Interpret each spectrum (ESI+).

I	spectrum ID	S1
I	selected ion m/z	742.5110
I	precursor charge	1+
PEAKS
81.0705=1467 C6H9+
93.0704=1665 C7H9+
95.0860=2185 C7H11+
107.0859=7910 C8H11+
109.0651=1891 C7H9O+
109.1015=1932 C8H13+
119.0857=1292 C9H11+
121.1013=1797 C9H13+
123.0806=4380 C8H11O+
125.0962=10000 C8H13O+
133.1012=1545 C10H13+
135.0805=2354 C9H11O+
137.0961=1522 C9H13O+
149.0961=7666 C10H13O+
153.0909=4871 C9H13O2+
159.1167=1151 C12H15+
161.1323=1072 C12H17+
167.1067=3508 C10H15O2+
171.1016=2074 C9H15O3+
207.1377=1346 C13H19O2+
247.1691=1516 C16H23O2+
265.1796=2196 C16H25O3+
449.2901=1433 C26H41O6+
461.3257=2273 C28H45O5+
639.4255=1674 C39H59O7+
657.4359=5132 C39H61O8+ (loss of CH11NO3)
675.4462=2455 C39H63O9+ (loss of CH9NO2)
742.5100=2070 C40H72NO11+ precursor
//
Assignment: [M+NH4]+ of C40H68O11; best candidate, uncertain: Nigericin, COC1CC(CC2CCC(C)C(C(C)C(=O)O)O2)OC2(OC(C)(C3CCC(C)(C4OC(C5OC(O)(CO)C(C)CC5C)CC4C)O3)CC2C)C1C. RT = 15.6 min.
Chance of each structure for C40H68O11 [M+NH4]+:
  0.53 Nigericin, COC1CC(CC2CCC(C)C(C(C)C(=O)O)O2)OC2(OC(C)(C3CCC(C)(C4OC(C5OC(O)(CO)C(C)CC5C)CC4C)O3)CC2C)C1C
  0.12 Abierixin, COC1CC(CC(O)CCC(C)C=C(C)C(=O)O)OC2(OC(C)(C3CCC(C)(C4OC(C5OC(O)(CO)C(C)CC5C)CC4C)O3)CC2C)C1C
  0.04 CC1CC(C)C(O)(CO)OC1C1CC(C)C(C2(C)CCC(C3(C)CC(C)C4(OC(CC5CCC(C)C(C(C)C(=O)O)O5)CC(CO)C4C)O3)O2)O1
  0.31 other

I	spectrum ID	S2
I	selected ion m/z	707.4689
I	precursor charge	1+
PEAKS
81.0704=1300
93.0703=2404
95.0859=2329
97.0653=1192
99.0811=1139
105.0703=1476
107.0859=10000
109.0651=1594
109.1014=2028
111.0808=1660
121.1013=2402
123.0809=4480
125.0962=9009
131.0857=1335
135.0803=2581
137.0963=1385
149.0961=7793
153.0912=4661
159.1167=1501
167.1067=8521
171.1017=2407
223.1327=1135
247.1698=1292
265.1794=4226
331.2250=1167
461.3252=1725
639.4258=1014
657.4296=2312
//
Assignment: By mass alone: 171.1017 C9H15O3+, 159.1167 C12H15+, 153.0912 C9H13O2+, 149.0961 C10H13O+, 137.0963 C9H13O+, 135.0803 C9H11O+, 131.0857 C10H11+, 125.0962 C8H13O+, 123.0809 C8H11O+, 121.1013 C9H13+, 111.0808 C7H11O+, 109.1014 C8H13+, 109.0651 C7H9O+, 107.0859 C8H11+, 105.0703 C8H9+, 97.0653 C6H9O+, 95.0859 C7H11+, 93.0703 C7H9+, 81.0704 C6H9+. Ranked ion formulas (unconfirmed): C35H67N2O12+ 0.44. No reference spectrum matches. RT = 15.5 min

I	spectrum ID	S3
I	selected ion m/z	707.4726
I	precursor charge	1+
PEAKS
81.0705=2507 C6H9+
91.0549=1198 C7H7+
93.0704=2991 C7H9+
95.0862=2849 C7H11+
107.0859=8804 C8H11+
109.0652=1599 C7H9O+
109.1015=2244 C8H13+
116.0709=1497
119.0856=1168 C9H11+
121.1013=2393 C9H13+
123.0808=4441 C8H11O+
125.0964=10000 C8H13O+
131.0857=1088 C10H11+
133.1013=1622 C10H13+
135.0805=2400 C9H11O+
137.0962=1489 C9H13O+
149.0962=8433 C10H13O+
153.0908=3293 C9H13O2+
159.1174=1248 C12H15+
167.1069=8320 C10H15O2+
171.1017=1949 C9H15O3+
177.1274=1092 C12H17O+
265.1799=4399 C16H25O3+
321.2066=1112 C19H29O4+
331.2262=1127 C21H31O3+
407.2799=1295 C24H39O5+
461.3256=1816 C28H45O5+
657.4328=1975
//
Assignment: Composition C40H67O10+; not identified further. RT = 15.5 min.
Chance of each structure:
  0.30 Nigericin, COC1CC(CC2CCC(C)C(C(C)C(=O)O)O2)OC2(OC(C)(C3CCC(C)(C4OC(C5OC(O)(CO)C(C)CC5C)CC4C)O3)CC2C)C1C as [M+H-H2O]+
  0.14 COC1CC(CC2CCC(C)C(C(C)C(=O)O)O2)OC2(OC(C)(C3CCC(C)(C4OC(C5OC(C=O)C(C)CC5C)CC4C)O3)CC2C)C1C as [M+H]+
  0.05 Abierixin, COC1CC(CC(O)CCC(C)C=C(C)C(=O)O)OC2(OC(C)(C3CCC(C)(C4OC(C5OC(O)(CO)C(C)CC5C)CC4C)O3)CC2C)C1C as [M+H-H2O]+
  0.51 other

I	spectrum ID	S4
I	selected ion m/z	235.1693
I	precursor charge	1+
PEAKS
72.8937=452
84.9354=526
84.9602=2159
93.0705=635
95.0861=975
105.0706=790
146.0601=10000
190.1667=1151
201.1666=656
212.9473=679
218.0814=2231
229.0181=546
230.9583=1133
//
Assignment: Tentative composition C15H23O2+. Some main peaks are unassigned, so the spectrum may be mixed. RT = 16.0 min

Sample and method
Mass spectrometer: Q Exactive
Preparation in this study: Agar plate cultures extracted with ethyl acetate, dried, redissolved in methanol; Vanquish UHPLC, C18 column, water/acetonitrile with formic acid gradient, Q Exactive Orbitrap, mixed polarity mode.
Sample metadata: medium: modified maltose-yeast extract-malt extract agar; run type: medium control
Data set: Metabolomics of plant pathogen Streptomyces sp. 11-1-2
